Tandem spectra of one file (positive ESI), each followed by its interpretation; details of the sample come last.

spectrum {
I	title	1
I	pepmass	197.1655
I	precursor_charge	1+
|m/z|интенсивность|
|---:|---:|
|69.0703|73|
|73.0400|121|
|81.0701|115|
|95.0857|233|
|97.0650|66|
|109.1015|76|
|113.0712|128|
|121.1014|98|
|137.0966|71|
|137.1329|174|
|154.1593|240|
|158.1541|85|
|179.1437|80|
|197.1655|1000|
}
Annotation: Best ion formula, uncertain: C11H21N2O+. This scan alone may not settle the call. (p = 0.60). tR 3.5 min.
Peak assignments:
  69.0703 C5H9+
  73.0400 C2H5N2O+
  81.0701 C6H9+
  95.0857 C7H11+
  97.0650 C6H9O+
  109.1015 C8H13+ (C3H8N2O lost)
  113.0712 C5H9N2O+ (C6H12 lost)
  121.1014 C9H13+ (C2H8N2O lost)
  137.0966 C9H13O+ (C2H8N2 lost)
  137.1329 C10H17+ (CH4N2O lost)
  154.1593 C10H20N+ (HNCO lost)
  158.1541 C9H20NO+ (C2HN lost)
  197.1655 C11H21N2O+ (precursor)

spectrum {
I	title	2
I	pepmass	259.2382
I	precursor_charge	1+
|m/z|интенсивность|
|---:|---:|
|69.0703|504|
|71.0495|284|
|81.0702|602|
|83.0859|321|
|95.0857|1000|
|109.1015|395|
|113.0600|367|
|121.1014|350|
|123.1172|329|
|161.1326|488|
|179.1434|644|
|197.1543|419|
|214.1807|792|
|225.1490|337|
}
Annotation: Best ion formula, uncertain: C14H31N2O2+. The call may need more than this one scan. (p = 0.62). tR 3.5 min.
Peak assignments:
  69.0703 C5H9+
  71.0495 C4H7O+
  81.0702 C6H9+
  83.0859 C6H11+
  95.0857 C7H11+
  109.1015 C8H13+
  113.0600 C6H9O2+
  121.1014 C9H13+
  123.1172 C9H15+
  214.1807 C12H24NO2+ (C2H7N lost)

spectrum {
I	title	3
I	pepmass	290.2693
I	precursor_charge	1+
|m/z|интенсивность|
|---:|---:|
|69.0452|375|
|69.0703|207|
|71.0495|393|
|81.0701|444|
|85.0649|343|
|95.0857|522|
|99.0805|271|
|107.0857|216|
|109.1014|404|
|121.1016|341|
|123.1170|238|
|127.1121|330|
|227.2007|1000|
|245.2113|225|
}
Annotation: Precursor loses C2H7N to 245.2113. Ranked ion formulas (unconfirmed): C16H36NO3+ (91% of fragment height). Under C16H36NO3+: fragments: 245.2113 C14H29O3+, 227.2007 C14H27O2+, 127.1121 C8H15O+, 123.1170 C9H15+, 121.1016 C9H13+, 109.1014 C8H13+, 107.0857 C8H11+, 99.0805 C6H11O+, 95.0857 C7H11+, 85.0649 C5H9O+, 81.0701 C6H9+, 71.0495 C4H7O+, 69.0703 C5H9+. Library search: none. tR 3.5 min.

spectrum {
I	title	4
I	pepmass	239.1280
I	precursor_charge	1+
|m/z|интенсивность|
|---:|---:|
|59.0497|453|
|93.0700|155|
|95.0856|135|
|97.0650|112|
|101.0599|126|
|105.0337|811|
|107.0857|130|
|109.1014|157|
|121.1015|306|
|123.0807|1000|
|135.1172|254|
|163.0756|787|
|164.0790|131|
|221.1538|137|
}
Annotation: Ion C13H19O4+, likely [M+H]+ of C13H18O4; structure open. Class: Benzene and substituted derivatives. (p = 0.90). tR 3.6 min.
Peak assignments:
  59.0497 C3H7O+
  93.0700 C7H9+
  95.0856 C7H11+
  97.0650 C6H9O+
  101.0599 C5H9O2+
  105.0337 C7H5O+
  107.0857 C8H11+
  109.1014 C8H13+
  121.1015 C9H13+
  135.1172 C10H15+
  163.0756 C10H11O2+ (C3H8O2 lost)

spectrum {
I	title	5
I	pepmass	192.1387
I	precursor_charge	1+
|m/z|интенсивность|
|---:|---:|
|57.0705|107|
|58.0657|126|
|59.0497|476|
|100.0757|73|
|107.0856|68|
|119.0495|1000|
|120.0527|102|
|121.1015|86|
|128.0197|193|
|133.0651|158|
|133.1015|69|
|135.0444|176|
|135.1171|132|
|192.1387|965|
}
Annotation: Best ion formula, uncertain: C12H18NO+. The call may need more than this one scan. (p = 0.53). tR 3.6 min.
Peak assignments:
  57.0705 C4H9+
  58.0657 C3H8N+
  59.0497 C3H7O+
  100.0757 C5H10NO+ (C7H8 lost)
  107.0856 C8H11+ (C4H7NO lost)
  119.0495 C8H7O+ (C4H11N lost)
  121.1015 C9H13+ (C3H5NO lost)
  133.0651 C9H9O+ (C3H9N lost)
  133.1015 C10H13+ (C2H5NO lost)
  135.1171 C10H15+ (C2H3NO lost)
  192.1387 C12H18NO+ (precursor)
Possible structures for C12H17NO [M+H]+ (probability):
  DEET, CCN(CC)C(=O)c1cccc(C)c1 31%
  other 69%

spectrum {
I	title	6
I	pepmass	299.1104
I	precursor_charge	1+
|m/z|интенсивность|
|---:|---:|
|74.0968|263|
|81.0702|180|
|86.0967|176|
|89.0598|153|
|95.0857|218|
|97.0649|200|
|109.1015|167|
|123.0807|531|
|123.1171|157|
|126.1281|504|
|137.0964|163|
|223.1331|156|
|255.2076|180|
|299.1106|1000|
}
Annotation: By mass alone: 137.0964 C9H13O+, 109.1015 C8H13+, 97.0649 C6H9O+, 95.0857 C7H11+, 89.0598 C4H9O2+, 86.0967 C5H12N+, 81.0702 C6H9+, 74.0968 C4H12N+. Often a marker: 89.0598 (polyethylene glycol unit), 86.0967 (leucine or isoleucine immonium); isomers are possible. No formula scored well. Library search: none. tR 3.6 min.

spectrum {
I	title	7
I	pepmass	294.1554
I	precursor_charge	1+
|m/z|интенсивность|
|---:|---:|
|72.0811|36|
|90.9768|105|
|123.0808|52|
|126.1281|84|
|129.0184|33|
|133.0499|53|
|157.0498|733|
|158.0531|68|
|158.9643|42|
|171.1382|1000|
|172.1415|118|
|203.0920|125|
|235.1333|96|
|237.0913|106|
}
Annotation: Tentatively Triethyl citrate, CCOC(=O)CC(O)(CC(=O)OCC)C(=O)OCC (C12H20O7, [M+NH4]+). (p = 0.65). tR 3.6 min.
Peak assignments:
  133.0499 C5H9O4+
  157.0498 C7H9O4+
  171.1382 C10H19O2+
  203.0920 C9H15O5+ (C3H9NO2 lost)
Possible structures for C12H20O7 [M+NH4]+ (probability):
  Triethyl citrate, CCOC(=O)CC(O)(CC(=O)OCC)C(=O)OCC 65%
  CCOC(=O)C1OC(C)(OCC)OC1C(=O)OCC 7%
  triethyl 1-hydroxypropane-1,2,3-tricarboxylate, CCOC(=O)CC(C(=O)OCC)C(O)C(=O)OCC 4%
  other 24%

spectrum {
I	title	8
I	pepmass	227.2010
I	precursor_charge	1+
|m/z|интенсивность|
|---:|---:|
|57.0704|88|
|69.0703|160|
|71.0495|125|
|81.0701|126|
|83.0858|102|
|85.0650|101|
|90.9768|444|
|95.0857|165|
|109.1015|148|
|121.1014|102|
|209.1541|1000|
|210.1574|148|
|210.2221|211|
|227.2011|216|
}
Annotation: Ion C14H27O2+, likely [M+H]+ of C14H26O2; structure open. Some main peaks are unassigned, so the spectrum may be mixed. tR 3.6 min.

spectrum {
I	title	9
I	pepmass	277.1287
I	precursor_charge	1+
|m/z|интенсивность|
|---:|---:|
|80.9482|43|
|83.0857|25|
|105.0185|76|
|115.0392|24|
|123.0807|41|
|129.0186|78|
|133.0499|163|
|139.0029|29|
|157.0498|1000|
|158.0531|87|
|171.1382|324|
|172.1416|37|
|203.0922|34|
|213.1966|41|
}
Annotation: [M+H]+ of C12H20O7, probably Triethyl citrate, CCOC(=O)CC(O)(CC(=O)OCC)C(=O)OCC. (p = 0.73). tR 3.6 min.
Peak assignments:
  105.0185 C3H5O4+
  129.0186 C5H5O4+
  133.0499 C5H9O4+
  157.0498 C7H9O4+
  171.1382 C10H19O2+
Possible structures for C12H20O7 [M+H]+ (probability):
  Triethyl citrate, CCOC(=O)CC(O)(CC(=O)OCC)C(=O)OCC 73%
  CCOC(=O)C1OC(C)(OCC)OC1C(=O)OCC 5%
  2,5-diethoxy-3-ethoxycarbonyl-5-oxopentanoic acid, CCOC(=O)CC(C(=O)OCC)C(OCC)C(=O)O 3%
  triethyl 1-hydroxypropane-1,2,3-tricarboxylate, CCOC(=O)CC(C(=O)OCC)C(O)C(=O)OCC 3%
  other 16%

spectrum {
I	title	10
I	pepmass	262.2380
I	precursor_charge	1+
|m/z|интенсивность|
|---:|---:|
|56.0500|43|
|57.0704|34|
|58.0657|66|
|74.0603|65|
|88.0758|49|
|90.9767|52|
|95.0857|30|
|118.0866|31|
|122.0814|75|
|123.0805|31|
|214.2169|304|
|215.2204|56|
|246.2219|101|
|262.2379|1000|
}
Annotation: Best ion formula, uncertain: C14H32NO3+. (p = 0.84). tR 3.6 min.
Peak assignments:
  56.0500 C3H6N+
  57.0704 C4H9+
  58.0657 C3H8N+
  74.0603 C3H8NO+
  88.0758 C4H10NO+
  95.0857 C7H11+
  118.0866 C5H12NO2+
  122.0814 C4H12NO3+
  214.2169 C13H28NO+ (CH4O2 lost)
  262.2379 C14H32NO3+ (precursor)

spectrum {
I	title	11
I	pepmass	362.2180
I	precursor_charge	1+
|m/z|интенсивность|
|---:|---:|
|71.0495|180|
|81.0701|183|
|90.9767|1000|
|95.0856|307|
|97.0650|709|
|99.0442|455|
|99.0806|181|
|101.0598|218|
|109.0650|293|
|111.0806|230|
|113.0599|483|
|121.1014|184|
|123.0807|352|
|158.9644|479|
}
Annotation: Ion C17H32NO7+, likely [M+NH4]+ of C17H28O7; structure open. (p = 0.73). tR 3.6 min.
Peak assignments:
  71.0495 C4H7O+
  81.0701 C6H9+
  95.0856 C7H11+
  97.0650 C6H9O+
  99.0442 C5H7O2+
  99.0806 C6H11O+
  101.0598 C5H9O2+
  109.0650 C7H9O+
  111.0806 C7H11O+
  113.0599 C6H9O2+
  121.1014 C9H13+

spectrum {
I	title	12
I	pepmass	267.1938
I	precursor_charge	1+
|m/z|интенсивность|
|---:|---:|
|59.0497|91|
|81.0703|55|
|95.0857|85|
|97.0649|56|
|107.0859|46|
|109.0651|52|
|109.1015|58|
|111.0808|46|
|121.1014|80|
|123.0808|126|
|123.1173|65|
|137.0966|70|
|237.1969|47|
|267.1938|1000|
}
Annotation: Best ion formula, uncertain: C14H28NaO3+. (p = 0.59). tR 3.7 min.
Peak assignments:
  59.0497 C3H7O+
  81.0703 C6H9+
  95.0857 C7H11+
  97.0649 C6H9O+
  107.0859 C8H11+
  109.0651 C7H9O+
  109.1015 C8H13+
  111.0808 C7H11O+
  121.1014 C9H13+
  123.1173 C9H15+
  137.0966 C9H13O+
  267.1938 C14H28NaO3+ (precursor)

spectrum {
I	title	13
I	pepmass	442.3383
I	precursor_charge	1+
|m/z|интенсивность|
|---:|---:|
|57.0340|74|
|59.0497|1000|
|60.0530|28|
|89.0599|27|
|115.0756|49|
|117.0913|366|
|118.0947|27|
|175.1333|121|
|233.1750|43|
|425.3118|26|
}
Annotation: [M+NH4]+ of C21H44O8, probably PPG (7), CC(O)COC(C)COC(C)COC(C)COC(C)COC(C)COC(C)CO. (p = 0.86). tR 3.7 min.
Peak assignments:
  57.0340 C3H5O+
  59.0497 C3H7O+
  115.0756 C6H11O2+
  117.0913 C6H13O2+
  175.1333 C9H19O3+
  233.1750 C12H25O4+
Possible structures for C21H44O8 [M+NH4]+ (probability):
  PPG (7), CC(O)COC(C)COC(C)COC(C)COC(C)COC(C)COC(C)CO 86%
  CC(O)COCC(C)OCC(C)OCC(C)OCC(C)OCC(C)OCC(C)O 3%
  other 11%

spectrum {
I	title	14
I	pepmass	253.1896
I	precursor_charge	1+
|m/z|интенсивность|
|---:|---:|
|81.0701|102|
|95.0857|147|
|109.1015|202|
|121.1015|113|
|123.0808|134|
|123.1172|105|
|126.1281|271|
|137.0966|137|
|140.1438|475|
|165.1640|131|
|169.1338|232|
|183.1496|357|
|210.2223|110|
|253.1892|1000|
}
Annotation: Ion C12H26N2NaO2+, likely [M+Na]+ of C12H26N2O2; structure open. This ion alone may not settle the call. (p = 0.79). tR 3.7 min.
Peak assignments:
  81.0701 C6H9+
  95.0857 C7H11+
  109.1015 C8H13+
  121.1015 C9H13+
  123.1172 C9H15+
  126.1281 C8H16N+
  137.0966 C9H13O+
  140.1438 C9H18N+
  165.1640 C12H21+ (H5N2NaO2 lost)
  169.1338 C9H17N2O+ (C3H9NaO lost)
  183.1496 C10H19N2O+ (C2H7NaO lost)
  253.1892 C12H26N2NaO2+ (precursor)

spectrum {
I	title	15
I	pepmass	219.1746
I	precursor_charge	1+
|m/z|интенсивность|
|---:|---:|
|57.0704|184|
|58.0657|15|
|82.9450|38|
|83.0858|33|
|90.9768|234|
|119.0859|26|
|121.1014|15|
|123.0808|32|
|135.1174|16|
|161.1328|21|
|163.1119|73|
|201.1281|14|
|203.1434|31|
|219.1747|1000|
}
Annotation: Ion formula C15H23O+; adduct and structure open. This scan alone may not settle the call. (p = 0.98). tR 3.8 min.
Peak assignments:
  57.0704 C4H9+
  83.0858 C6H11+
  119.0859 C9H11+
  121.1014 C9H13+ (C6H10O lost)
  135.1174 C10H15+ (C5H8O lost)
  161.1328 C12H17+ (C3H6O lost)
  163.1119 C11H15O+ (C4H8 lost)
  203.1434 C14H19O+ (CH4 lost)
  219.1747 C15H23O+ (precursor)

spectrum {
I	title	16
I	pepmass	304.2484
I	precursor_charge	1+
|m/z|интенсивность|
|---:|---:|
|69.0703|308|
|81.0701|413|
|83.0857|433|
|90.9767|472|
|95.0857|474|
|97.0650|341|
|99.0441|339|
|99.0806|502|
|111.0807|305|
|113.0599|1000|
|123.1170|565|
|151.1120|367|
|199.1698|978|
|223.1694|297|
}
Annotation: Best ion formula, uncertain: C16H34NO4+. This ion alone may not settle the call. (p = 0.86). tR 3.8 min.
Peak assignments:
  69.0703 C5H9+
  81.0701 C6H9+
  83.0857 C6H11+
  95.0857 C7H11+
  97.0650 C6H9O+
  99.0441 C5H7O2+
  99.0806 C6H11O+
  111.0807 C7H11O+
  113.0599 C6H9O2+
  123.1170 C9H15+
  151.1120 C10H15O+
  199.1698 C12H23O2+
  223.1694 C14H23O2+ (C2H11NO2 lost)

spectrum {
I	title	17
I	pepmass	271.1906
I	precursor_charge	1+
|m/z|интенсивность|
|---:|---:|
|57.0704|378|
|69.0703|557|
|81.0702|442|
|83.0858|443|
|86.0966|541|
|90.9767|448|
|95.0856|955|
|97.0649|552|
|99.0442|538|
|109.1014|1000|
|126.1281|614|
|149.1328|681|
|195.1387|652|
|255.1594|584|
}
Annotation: By mass alone: 149.1328 C11H17+, 126.1281 C8H16N+, 109.1014 C8H13+, 99.0442 C5H7O2+, 97.0649 C6H9O+, 95.0856 C7H11+, 86.0966 C5H12N+, 83.0858 C6H11+, 81.0702 C6H9+, 69.0703 C5H9+, 57.0704 C4H9+. Often a marker: 86.0966 (leucine or isoleucine immonium); isomers are possible. No formula scored well. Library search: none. tR 3.8 min.

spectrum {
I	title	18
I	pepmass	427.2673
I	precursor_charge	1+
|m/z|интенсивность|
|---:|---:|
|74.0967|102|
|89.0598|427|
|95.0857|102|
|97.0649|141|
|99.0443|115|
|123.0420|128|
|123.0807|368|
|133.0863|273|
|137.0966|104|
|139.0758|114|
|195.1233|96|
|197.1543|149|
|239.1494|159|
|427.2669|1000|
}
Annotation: By mass alone: 137.0966 C9H13O+, 133.0863 C6H13O3+, 99.0443 C5H7O2+, 97.0649 C6H9O+, 95.0857 C7H11+, 89.0598 C4H9O2+, 74.0967 C4H12N+. Often a marker: 133.0863 (polyethylene glycol unit), 89.0598 (polyethylene glycol unit); isomers are possible. No formula scored well. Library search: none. tR 3.9 min.

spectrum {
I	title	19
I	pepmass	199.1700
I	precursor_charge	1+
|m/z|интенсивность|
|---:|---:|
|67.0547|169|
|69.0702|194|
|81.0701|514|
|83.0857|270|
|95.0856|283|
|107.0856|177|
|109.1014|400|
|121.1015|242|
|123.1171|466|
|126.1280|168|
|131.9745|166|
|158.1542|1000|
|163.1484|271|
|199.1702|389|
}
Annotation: Ion formula C12H23O2+; adduct and structure open. May be an in-source fragment. (p = 1.00). tR 3.9 min.
Peak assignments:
  67.0547 C5H7+
  69.0702 C5H9+
  81.0701 C6H9+
  83.0857 C6H11+
  95.0856 C7H11+
  107.0856 C8H11+ (C4H12O2 lost)
  109.1014 C8H13+ (C4H10O2 lost)
  121.1015 C9H13+ (C3H10O2 lost)
  123.1171 C9H15+ (C3H8O2 lost)
  163.1484 C12H19+ (2 H2O lost)
  199.1702 C12H23O2+ (precursor)

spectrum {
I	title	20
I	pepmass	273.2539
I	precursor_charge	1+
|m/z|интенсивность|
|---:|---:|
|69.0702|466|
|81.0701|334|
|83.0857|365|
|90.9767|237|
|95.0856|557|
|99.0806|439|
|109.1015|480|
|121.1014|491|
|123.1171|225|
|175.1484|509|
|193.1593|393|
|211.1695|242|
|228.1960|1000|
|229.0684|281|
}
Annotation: Precursor loses C2H7N to 228.1960. By mass alone: 123.1171 C9H15+, 109.1015 C8H13+, 99.0806 C6H11O+, 95.0856 C7H11+, 83.0857 C6H11+, 81.0701 C6H9+, 69.0702 C5H9+. Ranked ion formulas (unconfirmed): C15H33N2O2+ (72% of fragment height). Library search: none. tR 3.9 min.

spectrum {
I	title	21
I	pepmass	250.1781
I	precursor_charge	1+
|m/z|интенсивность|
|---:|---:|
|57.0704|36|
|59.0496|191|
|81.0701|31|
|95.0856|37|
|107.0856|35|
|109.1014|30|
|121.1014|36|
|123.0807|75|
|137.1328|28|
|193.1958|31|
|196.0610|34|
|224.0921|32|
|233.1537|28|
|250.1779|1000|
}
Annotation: Tentatively 13-aminotridec-8-enoic acid, NCCCCC=CCCCCCCC(=O)O or a related isomer (C13H25NO2, [M+Na]+). This ion alone may not settle the call. (p = 0.62). tR 3.9 min.
Peak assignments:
  57.0704 C4H9+
  59.0496 C3H7O+
  81.0701 C6H9+
  95.0856 C7H11+
  107.0856 C8H11+
  109.1014 C8H13+
  121.1014 C9H13+
  137.1328 C10H17+
  250.1779 C13H25NNaO2+ (precursor)

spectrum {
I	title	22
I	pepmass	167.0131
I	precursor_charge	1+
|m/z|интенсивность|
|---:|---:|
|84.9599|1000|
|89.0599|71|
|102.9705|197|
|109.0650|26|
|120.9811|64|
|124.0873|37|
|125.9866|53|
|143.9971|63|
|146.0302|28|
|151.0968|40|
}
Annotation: Likely inorganic or metal-containing ion. (p = 0.80). tR 3.9 min.

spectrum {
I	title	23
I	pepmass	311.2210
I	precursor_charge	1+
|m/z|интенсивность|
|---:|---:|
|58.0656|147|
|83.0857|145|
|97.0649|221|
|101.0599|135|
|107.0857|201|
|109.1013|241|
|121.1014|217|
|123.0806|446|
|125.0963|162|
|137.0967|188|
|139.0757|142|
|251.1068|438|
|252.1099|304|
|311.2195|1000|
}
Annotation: By mass alone: 137.0967 C9H13O+, 125.0963 C8H13O+, 121.1014 C9H13+, 109.1013 C8H13+, 107.0857 C8H11+, 101.0599 C5H9O2+, 97.0649 C6H9O+, 83.0857 C6H11+, 58.0656 C3H8N+. No formula scored well. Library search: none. tR 3.9 min.

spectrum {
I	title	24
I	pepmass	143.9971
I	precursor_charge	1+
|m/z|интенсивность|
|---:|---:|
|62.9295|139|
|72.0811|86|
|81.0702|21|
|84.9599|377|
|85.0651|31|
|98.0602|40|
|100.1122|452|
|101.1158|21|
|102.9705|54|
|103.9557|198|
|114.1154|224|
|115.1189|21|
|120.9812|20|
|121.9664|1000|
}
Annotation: No formula scored well. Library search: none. tR 3.9 min.

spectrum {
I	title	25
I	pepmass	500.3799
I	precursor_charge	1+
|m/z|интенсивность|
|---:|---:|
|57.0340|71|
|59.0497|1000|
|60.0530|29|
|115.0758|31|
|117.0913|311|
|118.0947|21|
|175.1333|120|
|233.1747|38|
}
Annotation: [M+NH4]+ of C24H50O9, probably PPG (8), CC(O)COC(C)COC(C)COC(C)COC(C)COC(C)COC(C)COC(C)CO. (p = 0.72). tR 4.0 min.
Peak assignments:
  57.0340 C3H5O+
  59.0497 C3H7O+
  117.0913 C6H13O2+
  175.1333 C9H19O3+
Possible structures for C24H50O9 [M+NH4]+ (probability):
  PPG (8), CC(O)COC(C)COC(C)COC(C)COC(C)COC(C)COC(C)COC(C)CO 72%
  CC(O)COC(C)COC(C)COC(C)COCC(C)OCC(C)OCC(C)OCC(C)O 6%
  other 22%

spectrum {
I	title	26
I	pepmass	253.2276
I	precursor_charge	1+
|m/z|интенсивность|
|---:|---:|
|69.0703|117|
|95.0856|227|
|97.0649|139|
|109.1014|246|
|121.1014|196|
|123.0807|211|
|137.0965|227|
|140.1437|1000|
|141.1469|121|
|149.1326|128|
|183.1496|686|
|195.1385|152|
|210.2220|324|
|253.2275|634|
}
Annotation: Best ion formula, uncertain: C15H29N2O+. The call may need more than this one scan. (p = 0.68). tR 4.0 min.
Peak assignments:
  69.0703 C5H9+
  95.0856 C7H11+
  97.0649 C6H9O+
  109.1014 C8H13+
  121.1014 C9H13+
  137.0965 C9H13O+
  140.1437 C9H18N+
  149.1326 C11H17+
  183.1496 C10H19N2O+ (C5H10 lost)
  210.2220 C14H28N+ (HNCO lost)
  253.2275 C15H29N2O+ (precursor)

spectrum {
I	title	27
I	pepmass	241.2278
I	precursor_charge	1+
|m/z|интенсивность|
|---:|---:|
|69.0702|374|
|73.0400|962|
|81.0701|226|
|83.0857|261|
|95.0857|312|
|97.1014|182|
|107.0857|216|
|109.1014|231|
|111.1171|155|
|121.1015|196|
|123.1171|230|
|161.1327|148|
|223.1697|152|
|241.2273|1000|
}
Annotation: Best ion formula, uncertain: C14H29N2O+. (p = 0.76). tR 4.0 min.
Peak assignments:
  69.0702 C5H9+
  73.0400 C2H5N2O+
  81.0701 C6H9+
  83.0857 C6H11+
  95.0857 C7H11+
  97.1014 C7H13+
  107.0857 C8H11+
  109.1014 C8H13+
  111.1171 C8H15+
  121.1015 C9H13+
  123.1171 C9H15+
  241.2273 C14H29N2O+ (precursor)

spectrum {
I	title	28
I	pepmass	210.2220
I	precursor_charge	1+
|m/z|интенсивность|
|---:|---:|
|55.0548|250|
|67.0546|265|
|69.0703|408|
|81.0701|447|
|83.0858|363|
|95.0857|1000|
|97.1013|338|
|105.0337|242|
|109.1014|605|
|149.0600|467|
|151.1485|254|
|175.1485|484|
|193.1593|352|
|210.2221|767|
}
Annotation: Best ion formula, uncertain: C14H28N+. The call may need more than this one scan. (p = 0.84). tR 4.0 min.
Peak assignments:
  55.0548 C4H7+
  67.0546 C5H7+
  69.0703 C5H9+
  81.0701 C6H9+
  83.0858 C6H11+
  95.0857 C7H11+
  97.1013 C7H13+
  109.1014 C8H13+
  151.1485 C11H19+ (C3H9N lost)
  210.2221 C14H28N+ (precursor)

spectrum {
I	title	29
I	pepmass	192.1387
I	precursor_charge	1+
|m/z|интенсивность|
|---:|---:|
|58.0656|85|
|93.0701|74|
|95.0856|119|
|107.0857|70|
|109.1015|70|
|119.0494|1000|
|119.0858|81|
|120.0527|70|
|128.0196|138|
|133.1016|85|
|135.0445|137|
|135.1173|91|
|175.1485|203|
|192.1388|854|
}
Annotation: Ion formula C12H18NO+; adduct and structure open. This scan alone may not settle the call. (p = 0.98). tR 4.0 min.
Peak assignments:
  58.0656 C3H8N+
  93.0701 C7H9+ (C5H9NO lost)
  95.0856 C7H11+ (C5H7NO lost)
  107.0857 C8H11+ (C4H7NO lost)
  109.1015 C8H13+ (C4H5NO lost)
  119.0494 C8H7O+ (C4H11N lost)
  119.0858 C9H11+ (C3H7NO lost)
  133.1016 C10H13+ (C2H5NO lost)
  135.1173 C10H15+ (C2H3NO lost)
  192.1388 C12H18NO+ (precursor)

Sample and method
Instrument: Q Exactive
Run type: blank
Title: U19 T1000 Serum Untargeted Metabolomics
